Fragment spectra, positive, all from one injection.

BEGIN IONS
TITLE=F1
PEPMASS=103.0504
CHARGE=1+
59.0610 100 C2H7N2+
60.0450 29 C2H6NO+
61.0403 6
61.0484 11
71.0296 5
80.0349 8
82.0144 8
85.0765 5
86.0605 3
100.0247 29
103.0506 3 C3H7N2O2+ precursor
END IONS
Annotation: Likely formula C3H6N2O2 ([M+H]+, ion C3H7N2O2+). Confidence 0.84. Retention 14.6 min.
Possible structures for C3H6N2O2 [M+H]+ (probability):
Cycloserine, NC1CONC1=O 0.35
3-Amino-2-oxazolidone, NN1CCOC1=O 0.05
other 0.60

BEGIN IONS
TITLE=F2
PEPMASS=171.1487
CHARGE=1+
55.0549 30 C4H7+
72.0450 100 C3H6NO+
83.0860 21 C6H11+
89.0714 51 C3H9N2O+
171.1490 85 C9H19N2O+ precursor
END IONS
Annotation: Likely formula C9H18N2O ([M+H]+, ion C9H19N2O+). Confidence 0.88. Retention 14.6 min.
Possible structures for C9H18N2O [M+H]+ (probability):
3-Cyclohexyl-1,1-dimethylurea, CN(C)C(=O)NC1CCCCC1 0.27
other 0.73

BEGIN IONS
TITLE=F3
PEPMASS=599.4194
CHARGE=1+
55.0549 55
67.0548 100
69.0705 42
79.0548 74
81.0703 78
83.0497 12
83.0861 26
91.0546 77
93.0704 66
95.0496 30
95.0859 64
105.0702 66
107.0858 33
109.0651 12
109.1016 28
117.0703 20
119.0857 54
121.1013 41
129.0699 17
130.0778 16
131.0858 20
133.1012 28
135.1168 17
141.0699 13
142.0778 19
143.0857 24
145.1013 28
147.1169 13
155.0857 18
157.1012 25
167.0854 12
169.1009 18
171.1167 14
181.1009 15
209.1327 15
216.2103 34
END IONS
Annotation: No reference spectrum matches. Tentative formulas, best first: C39H55N2O3+ (96% of fragment height). By mass alone: 171.1167 C13H15+, 157.1012 C12H13+, 155.0857 C12H11+, 147.1169 C11H15+, 145.1013 C11H13+, 143.0857 C11H11+, 141.0699 C11H9+, 135.1168 C10H15+, 133.1012 C10H13+, 131.0858 C10H11+, 129.0699 C10H9+, 121.1013 C9H13+, 119.0857 C9H11+, 117.0703 C9H9+, 109.1016 C8H13+, 109.0651 C7H9O+, 107.0858 C8H11+, 105.0702 C8H9+, 95.0859 C7H11+, 95.0496 C6H7O+, 93.0704 C7H9+, 91.0546 C7H7+, 83.0861 C6H11+, 83.0497 C5H7O+, 81.0703 C6H9+, 79.0548 C6H7+, 69.0705 C5H9+, 67.0548 C5H7+, 55.0549 C4H7+. Retention 14.6 min.

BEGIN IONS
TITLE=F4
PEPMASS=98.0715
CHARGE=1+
54.0345 4
56.0501 11 C3H6N+
57.0454 100 C2H5N2+
70.0657 3
71.0610 8 C3H7N2+
81.0453 12 C4H5N2+
98.0717 69 C4H8N3+ precursor
END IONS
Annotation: Tentative composition C4H8N3+. Confidence 0.90. Retention 14.6 min.

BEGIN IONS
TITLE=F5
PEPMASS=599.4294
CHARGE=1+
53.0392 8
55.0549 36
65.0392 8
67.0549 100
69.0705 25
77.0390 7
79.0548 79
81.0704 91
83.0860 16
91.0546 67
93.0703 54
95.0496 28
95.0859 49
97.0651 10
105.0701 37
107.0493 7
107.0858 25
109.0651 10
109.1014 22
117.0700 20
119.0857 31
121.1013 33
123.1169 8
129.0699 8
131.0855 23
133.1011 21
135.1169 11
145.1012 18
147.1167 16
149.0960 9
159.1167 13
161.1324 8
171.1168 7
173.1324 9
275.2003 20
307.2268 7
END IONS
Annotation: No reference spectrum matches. Tentative formulas, best first: C37H59O6+ (100% of fragment height). If C37H59O6+: fragments: 307.2268 C19H31O3+, 275.2003 C18H27O2+, 173.1324 C13H17+, 171.1168 C13H15+, 161.1324 C12H17+, 159.1167 C12H15+, 149.0960 C10H13O+, 147.1167 C11H15+, 145.1012 C11H13+, 135.1169 C10H15+, 133.1011 C10H13+, 131.0855 C10H11+, 129.0699 C10H9+, 123.1169 C9H15+, 121.1013 C9H13+, 119.0857 C9H11+, 117.0700 C9H9+, 109.1014 C8H13+, 109.0651 C7H9O+, 107.0858 C8H11+, 107.0493 C7H7O+, 105.0701 C8H9+, 97.0651 C6H9O+, 95.0859 C7H11+, 95.0496 C6H7O+, 93.0703 C7H9+, 91.0546 C7H7+, 83.0860 C6H11+, 81.0704 C6H9+, 79.0548 C6H7+, 77.0390 C6H5+, 69.0705 C5H9+, 67.0549 C5H7+, 65.0392 C5H5+, 55.0549 C4H7+, 53.0392 C4H5+. Retention 14.6 min.

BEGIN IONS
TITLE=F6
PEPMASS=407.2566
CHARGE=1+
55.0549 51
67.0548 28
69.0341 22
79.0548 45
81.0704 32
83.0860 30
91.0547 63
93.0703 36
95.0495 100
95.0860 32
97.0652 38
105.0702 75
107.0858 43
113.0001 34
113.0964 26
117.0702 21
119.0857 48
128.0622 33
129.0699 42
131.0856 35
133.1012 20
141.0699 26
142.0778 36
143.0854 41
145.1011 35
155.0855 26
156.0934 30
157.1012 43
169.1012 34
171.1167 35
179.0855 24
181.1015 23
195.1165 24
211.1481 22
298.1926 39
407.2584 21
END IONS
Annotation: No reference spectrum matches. Tentative formulas, best first: C27H35O3+ (96% of fragment height). If C27H35O3+: fragment formulas: 211.1481 C16H19+, 195.1165 C15H15+, 181.1015 C14H13+, 179.0855 C14H11+, 171.1167 C13H15+, 169.1012 C13H13+, 157.1012 C12H13+, 155.0855 C12H11+, 145.1011 C11H13+, 143.0854 C11H11+, 141.0699 C11H9+, 133.1012 C10H13+, 131.0856 C10H11+, 129.0699 C10H9+, 119.0857 C9H11+, 117.0702 C9H9+, 113.0964 C7H13O+, 107.0858 C8H11+, 105.0702 C8H9+, 97.0652 C6H9O+, 95.0860 C7H11+, 95.0495 C6H7O+, 93.0703 C7H9+, 91.0547 C7H7+, 83.0860 C6H11+, 81.0704 C6H9+, 79.0548 C6H7+, 69.0341 C4H5O+, 67.0548 C5H7+, 55.0549 C4H7+. Retention 14.7 min.

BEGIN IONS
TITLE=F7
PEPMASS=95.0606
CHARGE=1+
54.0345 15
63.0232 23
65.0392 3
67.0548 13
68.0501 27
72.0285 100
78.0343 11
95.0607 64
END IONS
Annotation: Likely formula C5H6N2 ([M+H]+, ion C5H7N2+). Retention 14.7 min.

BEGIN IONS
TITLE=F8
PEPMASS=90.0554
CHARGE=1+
50.9066 4
51.0138 4
56.0137 4 C2H2NO+
58.0294 27 C2H4NO+
59.0373 10
60.0450 7 C2H6NO+
62.0493 6
72.0450 33 C3H6NO+
72.0814 8
82.0574 4
90.0554 100 C3H8NO2+ precursor
END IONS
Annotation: Likely formula C3H7NO2 ([M+H]+, ion C3H8NO2+). Confidence 0.86. Retention 14.7 min.
Possible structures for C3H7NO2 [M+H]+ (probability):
Alanine, CC(N)C(=O)O 0.22
methoxyacetamide, COCC(N)=O 0.03
2-aminocyclopropane-1,1-diol, NC1CC1(O)O 0.03
other 0.72

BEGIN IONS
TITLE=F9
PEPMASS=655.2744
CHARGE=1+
55.0549 10 C4H7+
67.0548 23 C5H7+
69.0704 9 C5H9+
79.0547 22 C6H7+
81.0704 32 C6H9+
91.0548 18 C7H7+
93.0704 16 C7H9+
95.0496 12 C6H7O+
95.0860 6 C7H11+
105.0703 9 C8H9+
107.0858 7 C8H11+
109.0651 9 C7H9O+
131.0857 6 C10H11+
133.1008 7 C10H13+
184.0733 6
221.1070 9
275.2005 10 C18H27O2+
338.1285 6
375.1591 6 C24H23O4+
389.1747 6 C25H25O4+
405.1687 6
419.1862 10 C26H27O5+
433.2018 7 C27H29O5+
447.2172 6 C28H31O5+
477.1907 7 C28H29O7+
548.2404 6
549.2498 8 C32H37O8+
559.2333 8 C33H35O8+
561.2493 6 C33H37O8+
562.2200 10
563.2281 16 C32H35O9+
577.2440 100 C33H37O9+
605.2381 24 C34H37O10+
609.2703 8 C34H41O10+
637.2654 10 C35H41O11+
655.2736 10 C35H43O12+ precursor
END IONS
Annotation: Tentative composition C35H43O12+. Confidence 0.56. Retention 14.7 min.

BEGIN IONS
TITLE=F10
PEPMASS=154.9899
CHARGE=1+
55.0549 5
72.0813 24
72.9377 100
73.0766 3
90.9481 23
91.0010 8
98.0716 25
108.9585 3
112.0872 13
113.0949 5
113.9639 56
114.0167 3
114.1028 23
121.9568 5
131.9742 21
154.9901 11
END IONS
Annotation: Reads as iron adduct ion (FeC4H7N2O+). Confidence 0.93. Retention 14.7 min.

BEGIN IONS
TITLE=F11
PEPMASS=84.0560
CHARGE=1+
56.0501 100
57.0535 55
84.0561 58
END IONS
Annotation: Likely formula C3H5N3 ([M+H]+, ion C3H6N3+). Retention 14.7 min.

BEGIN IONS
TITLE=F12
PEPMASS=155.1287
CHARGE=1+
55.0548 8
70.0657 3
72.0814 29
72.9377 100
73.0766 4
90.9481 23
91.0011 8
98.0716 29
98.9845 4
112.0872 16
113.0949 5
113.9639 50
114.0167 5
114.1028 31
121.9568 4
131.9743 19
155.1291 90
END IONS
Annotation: Composition C7H15N4+; not identified further. Retention 14.7 min.

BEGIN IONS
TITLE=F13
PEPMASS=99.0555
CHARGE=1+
54.0345 3 C3H4N+
56.0502 37 C3H6N+
57.0454 21 C2H5N2+
58.0294 19 C2H4NO+
58.0658 6
59.0372 1
67.0423 2
70.0657 2
71.0609 4 C3H7N2+
72.0450 14 C3H6NO+
81.0452 10 C4H5N2+
82.0292 2 C4H4NO+
82.0657 22
99.0557 100 C4H7N2O+ precursor
END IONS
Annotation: Tentative composition C4H7N2O+. Confidence 0.80. Retention 14.8 min.

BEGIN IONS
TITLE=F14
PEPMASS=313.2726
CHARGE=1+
53.9367 3
55.0548 17 C4H7+
57.0341 35 C3H5O+
57.0705 100 C4H9+
61.9336 3
67.0549 19 C5H7+
69.0705 10 C5H9+
71.0861 52 C5H11+
79.0548 4
81.0704 22 C6H9+
83.0861 17 C6H11+
85.1017 30 C6H13+
91.0547 4 C7H7+
95.0859 33 C7H11+
97.0648 4
97.1016 9 C7H13+
103.0757 7 C5H11O2+
109.1015 12 C8H13+
110.0635 4
137.1324 3
140.0458 4
218.7462 4
257.2471 7
269.3328 4
290.7486 4
313.2734 62 C19H37O3+ precursor
END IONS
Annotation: Probably MG 16:0, C19H38O4, as [M+H-H2O]+. Confidence 0.83. Retention 14.8 min.

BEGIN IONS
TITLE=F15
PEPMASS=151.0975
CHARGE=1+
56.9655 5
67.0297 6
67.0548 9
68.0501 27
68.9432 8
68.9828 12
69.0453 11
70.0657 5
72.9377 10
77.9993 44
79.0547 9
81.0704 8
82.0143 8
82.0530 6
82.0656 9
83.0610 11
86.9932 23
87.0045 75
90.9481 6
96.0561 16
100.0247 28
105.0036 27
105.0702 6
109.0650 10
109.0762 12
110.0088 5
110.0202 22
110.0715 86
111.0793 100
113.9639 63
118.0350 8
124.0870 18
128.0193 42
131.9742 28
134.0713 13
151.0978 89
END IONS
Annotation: Composition C7H11N4+; not identified further. Retention 14.8 min.

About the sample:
Source: Arabidopsis thaliana
Mass spectrometer: Q Exactive
Material: leaves
Extract: methanol-water (1:1)
Setting: far-red enriched light
Genotype: sulfotransferase 2a mutant
Treatment: wounding
Method: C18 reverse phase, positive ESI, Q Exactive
Time: 3 h after wounding
Title: Athaliana WT mutant 0-6h positive mode
